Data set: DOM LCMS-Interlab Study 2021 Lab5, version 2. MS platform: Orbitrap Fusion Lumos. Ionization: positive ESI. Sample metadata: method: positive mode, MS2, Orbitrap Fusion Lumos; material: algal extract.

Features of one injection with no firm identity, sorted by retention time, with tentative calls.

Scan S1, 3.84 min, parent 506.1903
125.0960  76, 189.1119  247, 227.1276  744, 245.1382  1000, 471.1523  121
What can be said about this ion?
A weak lead: SQMG 9:1;O2, C18H32O13S, [M+NH4]+.
Peaks:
471.1523 = C18H31O12S+ (loss of H2O + NH3)
245.1382 = C12H21O5+
227.1276 = C12H19O4+
189.1119 = C9H17O4+
125.0960 = C8H13O+

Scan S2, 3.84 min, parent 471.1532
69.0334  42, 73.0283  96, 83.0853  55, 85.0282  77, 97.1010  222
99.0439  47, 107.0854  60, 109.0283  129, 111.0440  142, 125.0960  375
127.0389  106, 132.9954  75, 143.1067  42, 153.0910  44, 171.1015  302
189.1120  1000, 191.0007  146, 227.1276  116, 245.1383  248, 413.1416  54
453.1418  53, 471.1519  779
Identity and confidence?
Best ion formula, uncertain: C18H31O12S+.
Peaks:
471.1519 = precursor
453.1418 = C18H29O11S+ (loss of H2O)
245.1383 = C12H21O5+
227.1276 = C12H19O4+
191.0007 = C6H7O5S+
189.1120 = C9H17O4+
171.1015 = C9H15O3+
153.0910 = C9H13O2+
143.1067 = C8H15O2+
132.9954 = C4H5O3S+
127.0389 = C6H7O3+
125.0960 = C8H13O+
111.0440 = C6H7O2+
109.0283 = C6H5O2+
107.0854 = C8H11+
99.0439 = C5H7O2+
97.1010 = C7H13+
85.0282 = C4H5O2+
83.0853 = C6H11+
73.0283 = C3H5O2+
69.0334 = C4H5O+

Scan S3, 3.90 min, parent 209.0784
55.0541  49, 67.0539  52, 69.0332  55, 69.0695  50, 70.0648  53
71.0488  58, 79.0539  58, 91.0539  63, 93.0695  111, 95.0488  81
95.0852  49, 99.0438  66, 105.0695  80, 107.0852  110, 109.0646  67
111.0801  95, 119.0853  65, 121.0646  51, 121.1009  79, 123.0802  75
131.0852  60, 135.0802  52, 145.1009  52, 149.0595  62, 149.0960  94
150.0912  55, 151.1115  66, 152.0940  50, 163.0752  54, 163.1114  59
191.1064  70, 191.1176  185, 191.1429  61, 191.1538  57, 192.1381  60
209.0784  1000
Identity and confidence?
By mass alone: 123.0802 C8H11O+, 111.0801 C7H11O+, 109.0646 C7H9O+, 107.0852 C8H11+, 99.0438 C5H7O2+, 95.0852 C7H11+, 95.0488 C6H7O+, 93.0695 C7H9+, 79.0539 C6H7+, 71.0488 C4H7O+, 70.0648 C4H8N+, 69.0695 C5H9+, 69.0332 C4H5O+, 67.0539 C5H7+, 55.0541 C4H7+. Often a marker: 70.0648 (proline immonium); isomers are possible.

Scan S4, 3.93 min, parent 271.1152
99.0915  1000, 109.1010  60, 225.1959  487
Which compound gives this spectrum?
By mass alone: 109.1010 C8H13+, 99.0915 C5H11N2+.

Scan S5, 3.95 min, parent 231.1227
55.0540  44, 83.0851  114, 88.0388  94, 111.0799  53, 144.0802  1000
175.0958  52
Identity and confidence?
Best ion formula, uncertain: C11H19O5+. Another ion of the same compound would help confirm this. Some main peaks are unassigned, so the spectrum may be mixed.

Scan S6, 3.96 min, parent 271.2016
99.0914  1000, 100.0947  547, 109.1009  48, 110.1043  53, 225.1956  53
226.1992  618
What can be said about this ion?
Best ion formula, uncertain: C14H27N2O3+. Some main peaks are unassigned, so the spectrum may be mixed.

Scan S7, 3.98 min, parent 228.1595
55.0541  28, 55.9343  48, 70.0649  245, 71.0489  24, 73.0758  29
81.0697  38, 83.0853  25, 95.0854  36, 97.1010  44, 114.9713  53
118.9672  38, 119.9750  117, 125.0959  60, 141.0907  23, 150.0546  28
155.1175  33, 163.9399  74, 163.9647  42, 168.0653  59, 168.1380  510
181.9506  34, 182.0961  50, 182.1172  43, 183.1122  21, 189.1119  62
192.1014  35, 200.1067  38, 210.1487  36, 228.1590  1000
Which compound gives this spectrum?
Best ion formula, uncertain: C12H22NO3+.
Peaks:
228.1590 = precursor
210.1487 = C12H20NO2+ (loss of H2O)
182.1172 = C10H16NO2+ (loss of C2H6O)
168.1380 = C10H18NO+ (loss of C2H4O2)
141.0907 = C8H13O2+ (loss of C4H9NO)
125.0959 = C8H13O+
97.1010 = C7H13+
95.0854 = C7H11+
83.0853 = C6H11+
81.0697 = C6H9+
71.0489 = C4H7O+
70.0649 = C4H8N+
55.0541 = C4H7+

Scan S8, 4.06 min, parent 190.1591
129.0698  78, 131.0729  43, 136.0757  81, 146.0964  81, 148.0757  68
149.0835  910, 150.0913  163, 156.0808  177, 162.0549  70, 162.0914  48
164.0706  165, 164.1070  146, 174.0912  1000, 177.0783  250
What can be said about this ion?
By mass alone: 146.0964 C10H12N+.

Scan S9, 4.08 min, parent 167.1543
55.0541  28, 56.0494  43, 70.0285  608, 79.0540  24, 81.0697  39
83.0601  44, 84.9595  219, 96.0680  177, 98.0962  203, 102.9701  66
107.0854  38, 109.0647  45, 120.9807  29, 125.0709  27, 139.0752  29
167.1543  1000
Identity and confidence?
Best ion formula, uncertain: C10H19N2+. This spectrum alone may not be enough to confirm it.

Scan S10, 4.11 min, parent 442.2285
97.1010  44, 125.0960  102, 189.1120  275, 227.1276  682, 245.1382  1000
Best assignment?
A weak lead: MGMG 9:1;O2, C18H32O11, [M+NH4]+.
Peaks:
245.1382 = C12H21O5+
227.1276 = C12H19O4+
189.1120 = C9H17O4+
125.0960 = C8H13O+
97.1010 = C7H13+

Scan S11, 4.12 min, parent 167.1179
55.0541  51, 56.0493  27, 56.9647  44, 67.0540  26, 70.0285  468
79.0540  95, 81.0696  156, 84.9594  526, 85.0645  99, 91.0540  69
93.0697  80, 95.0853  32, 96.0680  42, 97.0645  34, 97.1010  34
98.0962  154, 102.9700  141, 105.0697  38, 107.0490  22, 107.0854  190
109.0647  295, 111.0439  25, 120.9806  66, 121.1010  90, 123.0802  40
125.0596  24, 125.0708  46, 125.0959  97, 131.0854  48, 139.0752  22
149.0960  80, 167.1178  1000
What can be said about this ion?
Best ion formula, uncertain: C9H15N2O+.
Peaks:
167.1178 = precursor
125.0959 = C8H13O+ (loss of CH2N2)
125.0708 = C6H9N2O+ (loss of C3H6)
123.0802 = C8H11O+ (loss of CH4N2)
109.0647 = C7H9O+ (loss of C2H6N2)
107.0854 = C8H11+ (loss of CH4N2O)
107.0490 = C7H7O+ (loss of C2H8N2)
105.0697 = C8H9+ (loss of CH6N2O)
98.0962 = C6H12N+ (loss of C3H3NO)
97.1010 = C7H13+ (loss of C2H2N2O)
97.0645 = C6H9O+ (loss of C3H6N2)
95.0853 = C7H11+ (loss of C2H4N2O)
93.0697 = C7H9+ (loss of C2H6N2O)
91.0540 = C7H7+ (loss of C2H8N2O)
85.0645 = C5H9O+ (loss of C4H6N2)
81.0696 = C6H9+ (loss of C3H6N2O)
79.0540 = C6H7+ (loss of C3H8N2O)
70.0285 = C3H4NO+ (loss of C6H11N)
67.0540 = C5H7+
56.0493 = C3H6N+
55.0541 = C4H7+

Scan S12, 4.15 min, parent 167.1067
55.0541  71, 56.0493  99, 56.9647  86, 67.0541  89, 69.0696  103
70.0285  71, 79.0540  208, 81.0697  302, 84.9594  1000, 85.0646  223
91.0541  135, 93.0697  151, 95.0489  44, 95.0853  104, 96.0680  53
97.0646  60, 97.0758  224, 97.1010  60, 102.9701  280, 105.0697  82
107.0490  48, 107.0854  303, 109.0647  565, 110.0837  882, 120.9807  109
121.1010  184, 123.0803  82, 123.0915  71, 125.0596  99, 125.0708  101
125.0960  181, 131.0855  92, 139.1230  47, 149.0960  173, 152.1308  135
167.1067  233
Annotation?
Ion C10H15O2+, likely [M+H]+ of C10H14O2; structure open.

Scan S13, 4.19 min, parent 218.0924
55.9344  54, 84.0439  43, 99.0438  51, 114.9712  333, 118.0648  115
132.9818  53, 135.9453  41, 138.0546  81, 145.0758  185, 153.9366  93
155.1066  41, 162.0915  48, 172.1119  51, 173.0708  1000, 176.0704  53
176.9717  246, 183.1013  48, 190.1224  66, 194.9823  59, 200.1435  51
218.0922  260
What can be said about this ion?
Neutral losses: CH3NO to 173.0708. By mass alone: 145.0758 C9H9N2+, 138.0546 C7H8NO2+, 118.0648 C8H8N+, 99.0438 C5H7O2+.

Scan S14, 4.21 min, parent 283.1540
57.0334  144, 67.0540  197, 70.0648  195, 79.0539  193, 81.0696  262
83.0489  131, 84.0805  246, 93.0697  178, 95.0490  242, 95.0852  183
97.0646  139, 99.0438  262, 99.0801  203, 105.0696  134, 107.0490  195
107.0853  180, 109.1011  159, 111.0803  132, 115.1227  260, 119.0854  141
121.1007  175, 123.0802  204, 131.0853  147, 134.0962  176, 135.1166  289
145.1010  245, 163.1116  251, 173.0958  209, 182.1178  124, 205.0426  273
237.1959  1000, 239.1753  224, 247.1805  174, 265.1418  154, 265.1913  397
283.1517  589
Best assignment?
Neutral losses: H2O to 265.1418, C6H10O5 to 121.1007. By mass alone: 163.1116 C11H15O+, 145.1010 C11H13+, 135.1166 C10H15+, 134.0962 C9H12N+, 131.0853 C10H11+, 123.0802 C8H11O+, 121.1007 C9H13+, 119.0854 C9H11+, 115.1227 C6H15N2+, 111.0803 C7H11O+, 109.1011 C8H13+, 107.0853 C8H11+, 107.0490 C7H7O+, 105.0696 C8H9+, 99.0801 C6H11O+, 99.0438 C5H7O2+, 97.0646 C6H9O+, 95.0852 C7H11+, 95.0490 C6H7O+, 93.0697 C7H9+, 84.0805 C5H10N+, 83.0489 C5H7O+, 81.0696 C6H9+, 79.0539 C6H7+, 70.0648 C4H8N+, 67.0540 C5H7+, 57.0334 C3H5O+. Often a marker: 84.0805 (lysine or pipecolate immonium), 70.0648 (proline immonium); isomers are possible.

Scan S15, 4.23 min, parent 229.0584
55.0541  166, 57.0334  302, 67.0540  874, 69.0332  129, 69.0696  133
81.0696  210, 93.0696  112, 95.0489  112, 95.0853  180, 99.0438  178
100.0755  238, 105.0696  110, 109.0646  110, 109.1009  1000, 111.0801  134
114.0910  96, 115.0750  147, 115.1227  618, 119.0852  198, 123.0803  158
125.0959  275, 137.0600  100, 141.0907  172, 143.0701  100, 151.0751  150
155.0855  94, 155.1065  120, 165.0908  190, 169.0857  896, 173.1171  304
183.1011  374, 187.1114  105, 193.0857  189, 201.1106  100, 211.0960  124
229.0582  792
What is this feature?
Composition C10H10N2NaO3+; not identified further. Another ion of the same compound would help confirm this.

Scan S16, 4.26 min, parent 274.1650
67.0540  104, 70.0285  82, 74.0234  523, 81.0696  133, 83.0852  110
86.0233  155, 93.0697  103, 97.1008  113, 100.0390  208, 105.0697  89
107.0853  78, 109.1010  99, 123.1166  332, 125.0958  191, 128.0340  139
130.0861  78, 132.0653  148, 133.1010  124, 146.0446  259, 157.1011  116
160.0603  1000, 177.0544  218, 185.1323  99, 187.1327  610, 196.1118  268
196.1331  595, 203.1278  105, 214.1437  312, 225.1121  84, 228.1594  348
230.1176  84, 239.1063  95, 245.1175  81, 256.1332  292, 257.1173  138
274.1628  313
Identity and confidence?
Ion C13H24NO5+, likely [M+H]+ of C13H23NO5; structure open.
Peaks:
274.1628 = precursor
228.1594 = C12H22NO3+ (loss of CH2O2)
225.1121 = C12H17O4+ (loss of CH7NO)
214.1437 = C11H20NO3+ (loss of C2H4O2)
203.1278 = C10H19O4+ (loss of C3H5NO)
196.1331 = C11H18NO2+ (loss of C2H6O3)
187.1327 = C10H19O3+ (loss of C3H5NO2)
160.0603 = C6H10NO4+
157.1011 = C12H13+
146.0446 = C5H8NO4+
133.1010 = C10H13+
132.0653 = C5H10NO3+
130.0861 = C6H12NO2+
128.0340 = C5H6NO3+
125.0958 = C8H13O+
123.1166 = C9H15+
109.1010 = C8H13+
107.0853 = C8H11+
105.0697 = C8H9+
100.0390 = C4H6NO2+
97.1008 = C7H13+
93.0697 = C7H9+
86.0233 = C3H4NO2+
83.0852 = C6H11+
81.0696 = C6H9+
74.0234 = C2H4NO2+
70.0285 = C3H4NO+
67.0540 = C5H7+
